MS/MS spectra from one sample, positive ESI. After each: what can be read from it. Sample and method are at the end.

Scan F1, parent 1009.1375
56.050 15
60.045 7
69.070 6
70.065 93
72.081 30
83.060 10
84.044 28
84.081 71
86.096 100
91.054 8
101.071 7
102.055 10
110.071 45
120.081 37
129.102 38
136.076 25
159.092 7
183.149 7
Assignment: Small ions: 159.092 C10H11N2+, 136.076 C8H10NO+, 129.102 C6H13N2O+, 120.081 C8H10N+, 110.071 C5H8N3+, 102.055 C4H8NO2+, 101.071 C4H9N2O+, 91.054 C7H7+, 86.096 C5H12N+, 84.081 C5H10N+, 84.044 C4H6NO+, 83.060 C4H7N2+, 72.081 C4H10N+, 70.065 C4H8N+, 69.070 C5H9+, 60.045 C2H6NO+, 56.050 C3H6N+. Commonly read as 136.076 (tyrosine immonium), 120.081 (phenylalanine immonium), 110.071 (histidine immonium), though other structures fit. RT = 5.5 min

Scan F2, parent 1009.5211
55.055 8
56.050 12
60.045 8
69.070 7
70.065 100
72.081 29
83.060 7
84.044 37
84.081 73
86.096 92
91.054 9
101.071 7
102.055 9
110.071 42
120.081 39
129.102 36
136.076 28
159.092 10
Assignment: Small ions: 159.092 C10H11N2+, 136.076 C8H10NO+, 129.102 C6H13N2O+, 120.081 C8H10N+, 110.071 C5H8N3+, 102.055 C4H8NO2+, 101.071 C4H9N2O+, 91.054 C7H7+, 86.096 C5H12N+, 84.081 C5H10N+, 84.044 C4H6NO+, 83.060 C4H7N2+, 72.081 C4H10N+, 70.065 C4H8N+, 69.070 C5H9+, 60.045 C2H6NO+, 56.050 C3H6N+, 55.055 C4H7+. Commonly read as 136.076 (tyrosine immonium), 120.081 (phenylalanine immonium), 110.071 (histidine immonium), though other structures fit. RT = 5.5 min

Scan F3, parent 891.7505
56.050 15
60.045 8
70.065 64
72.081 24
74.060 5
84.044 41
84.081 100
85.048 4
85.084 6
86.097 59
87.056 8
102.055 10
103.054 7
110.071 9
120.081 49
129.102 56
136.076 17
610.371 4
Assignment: Small ions: 136.076 C8H10NO+, 129.102 C6H13N2O+, 120.081 C8H10N+, 110.071 C5H8N3+, 103.054 C8H7+, 102.055 C4H8NO2+, 87.056 C3H7N2O+, 86.097 C5H12N+, 84.081 C5H10N+, 84.044 C4H6NO+, 74.060 C3H8NO+, 72.081 C4H10N+, 70.065 C4H8N+, 60.045 C2H6NO+, 56.050 C3H6N+. Commonly read as 136.076 (tyrosine immonium), 120.081 (phenylalanine immonium), 86.097 (leucine or isoleucine immonium), though other structures fit. RT = 5.6 min

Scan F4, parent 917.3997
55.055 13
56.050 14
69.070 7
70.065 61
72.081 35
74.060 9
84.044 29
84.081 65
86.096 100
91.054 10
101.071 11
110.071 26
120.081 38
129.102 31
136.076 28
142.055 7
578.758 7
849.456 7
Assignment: Small ions: 136.076 C8H10NO+, 129.102 C6H13N2O+, 120.081 C8H10N+, 110.071 C5H8N3+, 101.071 C4H9N2O+, 91.054 C7H7+, 86.096 C5H12N+, 84.081 C5H10N+, 84.044 C4H6NO+, 74.060 C3H8NO+, 72.081 C4H10N+, 70.065 C4H8N+, 69.070 C5H9+, 56.050 C3H6N+, 55.055 C4H7+. Commonly read as 136.076 (tyrosine immonium), 120.081 (phenylalanine immonium), 110.071 (histidine immonium), though other structures fit. RT = 5.6 min

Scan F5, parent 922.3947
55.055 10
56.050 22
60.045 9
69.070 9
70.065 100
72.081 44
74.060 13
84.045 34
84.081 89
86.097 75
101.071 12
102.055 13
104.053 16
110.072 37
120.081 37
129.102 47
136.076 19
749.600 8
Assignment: Small ions: 136.076 C8H10NO+, 129.102 C6H13N2O+, 120.081 C8H10N+, 102.055 C4H8NO2+, 101.071 C4H9N2O+, 86.097 C5H12N+, 84.081 C5H10N+, 84.045 C4H6NO+, 74.060 C3H8NO+, 72.081 C4H10N+, 70.065 C4H8N+, 69.070 C5H9+, 60.045 C2H6NO+, 56.050 C3H6N+, 55.055 C4H7+. Commonly read as 136.076 (tyrosine immonium), 120.081 (phenylalanine immonium), 86.097 (leucine or isoleucine immonium), though other structures fit. RT = 5.6 min

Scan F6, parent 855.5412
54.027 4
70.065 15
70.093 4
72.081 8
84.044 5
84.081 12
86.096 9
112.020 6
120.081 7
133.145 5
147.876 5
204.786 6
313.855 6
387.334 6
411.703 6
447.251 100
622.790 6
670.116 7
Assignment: Small ions: 120.081 C8H10N+, 86.096 C5H12N+, 84.081 C5H10N+, 84.044 C4H6NO+, 72.081 C4H10N+, 70.065 C4H8N+. RT = 6.1 min

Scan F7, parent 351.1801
55.055 12 C4H7+
67.055 8 C5H7+
105.073 11
109.101 8 C8H13+
133.105 7
151.076 11 C9H11O2+
154.063 18 C8H10O3+•
171.119 13
174.068 9
182.059 9
197.081 100 C10H13O4+
203.071 7 C12H11O3+
209.083 8
221.080 8
235.097 25 C13H15O4+
241.124 7
315.159 14 C19H23O4+ (2 H2O lost)
333.170 35 C19H25O5+ (H2O lost)
Assignment: C19H27O6+; most likely C19H26O6 as [M+H]+. No structure assigned. Confidence 0.76. RT = 6.5 min

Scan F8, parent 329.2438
57.070 25 C4H9+
67.054 8 C5H7+
71.086 16 C5H11+
79.054 5 C6H7+
83.060 26 C4H7N2+
84.045 64 C4H6NO+
85.101 6 C6H13+
95.086 12 C7H11+
98.984 18
101.071 10 C4H9N2O+
102.055 4 C4H8NO2+
109.101 6 C8H13+
129.066 37 C5H9N2O2+
130.050 96 C5H8NO3+
147.077 26 C5H11N2O3+
183.174 6 C12H23O+
200.201 10 C12H26NO+
268.264 100
Assignment: Likely 5-amino-2-(dodecanoylamino)-5-oxopentanoic acid, CCCCCCCCCCCC(=O)NC(CCC(N)=O)C(=O)O or a close isomer (C17H32N2O4, [M+H]+). Likely class: Carboxylic acids and derivatives. Confidence 0.88. RT = 6.5 min.
Candidates for C17H32N2O4 [M+H]+, with the chance of each: 5-amino-2-(dodecanoylamino)-5-oxopentanoic acid, CCCCCCCCCCCC(=O)NC(CCC(N)=O)C(=O)O: 0.88 | none of these: 0.12

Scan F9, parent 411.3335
67.054 10 C5H7+
70.065 41 C4H8N+
81.070 7 C6H9+
112.087 15 C5H10N3+
113.000 10
115.087 10 C5H11N2O+
116.071 20 C5H10NO2+
158.093 22 C6H12N3O2+
329.262 8
352.285 16 C21H38NO3+ (CH5N3 lost)
411.333 100 C22H43N4O3+ precursor
Assignment: A weak lead: FA 16:1 amide of arginine, C22H42N4O3, [M+H]+. Confidence 0.63. RT = 6.5 min

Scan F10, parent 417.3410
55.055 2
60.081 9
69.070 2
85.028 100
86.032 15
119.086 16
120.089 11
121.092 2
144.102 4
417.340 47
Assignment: Composition C23H46NO5+; not identified further. What was isolated is the M+1 isotope of that ion. Confidence 0.97. RT = 6.7 min

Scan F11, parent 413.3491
57.070 9 C4H9+
60.056 8
67.054 8 C5H7+
70.065 44 C4H8N+
76.021 20
81.070 16 C6H9+
91.054 13 C7H7+
95.086 11 C7H11+
105.070 12 C8H9+
112.087 14 C5H10N3+
116.071 16 C5H10NO2+
119.086 10 C9H11+
122.027 56
158.093 29 C6H12N3O2+
164.038 29
165.040 12
175.119 10 C6H15N4O2+
413.348 100 C22H45N4O3+ precursor
Assignment: Ion formula probably C22H45N4O3+. Likely class: Carboxylic acids and derivatives. This scan alone may not settle the call. Confidence 0.90. RT = 6.8 min

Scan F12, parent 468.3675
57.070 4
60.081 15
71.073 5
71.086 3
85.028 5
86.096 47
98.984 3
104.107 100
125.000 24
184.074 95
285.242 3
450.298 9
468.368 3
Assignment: Small ions: 104.107 C5H14NO+, 86.096 C5H12N+, 60.081 C3H10N+. Commonly read as 104.107 (choline), though other structures fit. RT = 6.9 min

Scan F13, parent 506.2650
60.081 5 C3H10N+
86.097 28 C5H12N+
104.107 100 C5H14NO+
170.922 8
291.950 7
447.191 30 C19H37KO7P+ (C3H9N lost)
506.263 23 C22H46KNO7P+ precursor
Assignment: A weak lead: LPC 14:0, C22H46NO7P, [M+K]+. Confidence 0.62. RT = 6.9 min

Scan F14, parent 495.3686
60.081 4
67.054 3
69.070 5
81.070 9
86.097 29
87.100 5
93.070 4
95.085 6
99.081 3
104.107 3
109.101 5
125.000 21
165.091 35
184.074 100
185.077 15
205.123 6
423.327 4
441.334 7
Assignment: Small ions: 109.101 C8H13+, 95.085 C7H11+, 86.097 C5H12N+, 81.070 C6H9+, 69.070 C5H9+. RT = 7.0 min

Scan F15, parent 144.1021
55.054 2
57.070 4
58.943 2
62.929 31
69.070 17 C5H9+ (C2H5NO2 lost)
80.940 2
86.097 12 C5H12N+ (C2H2O2 lost)
88.039 90 C3H6NO2+ (C4H8 lost)
88.112 3
98.097 36 C6H12N+ (CH2O2 lost)
102.128 3
103.055 2
103.956 2
107.955 2
116.107 17 C6H14NO+ (CO lost)
116.972 6
121.966 100
144.103 5 C7H14NO2+ precursor
Assignment: Ion formula probably C7H14NO2+. Confidence 0.82. RT = 7.1 min

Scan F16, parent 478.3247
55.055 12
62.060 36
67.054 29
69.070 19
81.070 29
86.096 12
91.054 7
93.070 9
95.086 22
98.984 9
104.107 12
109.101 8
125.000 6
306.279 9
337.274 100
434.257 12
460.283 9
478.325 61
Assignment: Small ions: 109.101 C8H13+, 104.107 C5H14NO+, 95.086 C7H11+, 93.070 C7H9+, 91.054 C7H7+, 86.096 C5H12N+, 81.070 C6H9+, 69.070 C5H9+, 67.054 C5H7+, 62.060 C2H8NO+, 55.055 C4H7+. RT = 7.2 min

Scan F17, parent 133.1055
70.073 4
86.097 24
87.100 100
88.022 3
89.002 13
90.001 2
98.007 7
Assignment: Composition C6H14NO2+; not identified further. What was isolated is the M+1 isotope of that ion. RT = 7.3 min

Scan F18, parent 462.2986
55.055 14 C4H7+
56.050 10 C3H6N+
67.054 28 C5H7+
69.070 21 C5H9+
70.065 9 C4H8N+
79.054 12 C6H7+
81.070 35 C6H9+
83.086 9 C6H11+
84.081 14 C5H10N+
93.070 15 C7H9+
95.086 25 C7H11+
98.985 13 H4O4P+
109.101 12 C8H13+
165.091 27 C10H13O2+
290.284 57 C20H36N+
308.295 58 C20H38NO+
444.287 48 C23H43NO5P+ (H2O lost)
462.298 100 C23H45NO6P+ precursor
Assignment: Probably LPE O-18:3, C23H44NO6P, as [M+H]+. Confidence 0.83. RT = 7.4 min

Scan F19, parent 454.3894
57.034 8 C3H5O+
57.070 27 C4H9+
60.081 5 C3H10N+
62.060 28 C2H8NO+
69.070 5 C5H9+
71.086 16 C5H11+
81.070 7 C6H9+
83.086 6 C6H11+
85.028 48 C4H5O2+
85.101 9 C6H13+
95.086 8 C7H11+
98.984 5
155.011 5
282.279 9 C18H36NO+
313.274 100 C19H37O3+
393.239 7
436.282 6
454.389 27 C27H52NO4+ precursor
Assignment: Composition C27H52NO4+; not identified further. Likely class: Fatty Acyls. This scan alone may not settle the call. Confidence 0.94. RT = 7.6 min

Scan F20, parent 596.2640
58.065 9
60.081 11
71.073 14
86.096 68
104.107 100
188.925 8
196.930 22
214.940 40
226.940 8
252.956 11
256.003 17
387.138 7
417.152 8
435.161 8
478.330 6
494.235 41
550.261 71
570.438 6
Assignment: Small ions: 104.107 C5H14NO+, 86.096 C5H12N+, 60.081 C3H10N+, 58.065 C3H8N+. Commonly read as 104.107 (choline), 86.096 (leucine or isoleucine immonium), though other structures fit. RT = 7.6 min

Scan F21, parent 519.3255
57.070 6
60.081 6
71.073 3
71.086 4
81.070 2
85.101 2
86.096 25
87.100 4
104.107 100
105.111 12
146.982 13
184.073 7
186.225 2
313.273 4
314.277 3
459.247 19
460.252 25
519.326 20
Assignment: A weak lead: LPC 16:0, C24H50NO7P, [M+Na]+. What was isolated is the M+1 isotope of that ion. Confidence 0.58. RT = 7.6 min

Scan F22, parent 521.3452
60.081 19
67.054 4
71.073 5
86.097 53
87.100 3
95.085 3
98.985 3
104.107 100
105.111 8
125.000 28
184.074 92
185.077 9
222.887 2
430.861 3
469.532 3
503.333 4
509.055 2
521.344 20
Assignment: C26H51NO7P+; most likely C26H50NO7P as [M+H]+. No structure assigned. Likely class: Glycerophospholipids. What was isolated is the M+1 isotope of that ion. Confidence 0.80. RT = 7.6 min

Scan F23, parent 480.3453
55.055 14 C4H7+
60.081 16 C3H10N+
62.060 29 C2H8NO+
69.070 21 C5H9+
71.073 12
81.070 12 C6H9+
83.086 13 C6H11+
86.096 72 C5H12N+
95.086 11 C7H11+
97.101 9 C7H13+
98.984 11 H4O4P+
104.107 87 C5H14NO+
125.000 51 C2H6O4P+
181.026 10 C5H10O5P+
184.073 30 C5H15NO4P+
308.296 9 C20H38NO+
339.289 100 C21H39O3+
480.346 85 C24H51NO6P+ precursor
Assignment: Probably LPC O-16:1, C24H50NO6P, as [M+H]+. Confidence 0.85. RT = 7.6 min

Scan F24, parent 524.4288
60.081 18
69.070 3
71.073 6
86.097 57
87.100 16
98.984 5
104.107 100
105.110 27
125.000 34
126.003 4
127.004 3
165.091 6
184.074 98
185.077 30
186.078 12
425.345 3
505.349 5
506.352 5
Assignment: Small ions: 104.107 C5H14NO+, 86.097 C5H12N+, 60.081 C3H10N+. Commonly read as 104.107 (choline), though other structures fit. RT = 7.7 min

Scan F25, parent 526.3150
57.070 49 C4H9+
60.045 12 C2H6NO+
67.054 12 C5H7+
71.086 37 C5H11+
81.070 17 C6H9+
85.101 22 C6H13+
86.097 21 C5H12N+
88.039 76 C3H6NO2+
95.086 15 C7H11+
98.984 47 H4O4P+
104.107 36 C5H14NO+
105.110 14
106.050 36 C3H8NO3+
155.011 31 C3H8O5P+
184.074 20 C5H15NO4P+
186.078 11
341.305 100 C21H41O3+
421.272 25 C21H42O6P+
Assignment: A weak lead: LPS 18:0, C24H48NO9P, [M+H]+. Confidence 0.68. RT = 7.7 min

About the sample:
Organism or sample type: Mus musculus
Mass spectrometer: Q Exactive
Dataset: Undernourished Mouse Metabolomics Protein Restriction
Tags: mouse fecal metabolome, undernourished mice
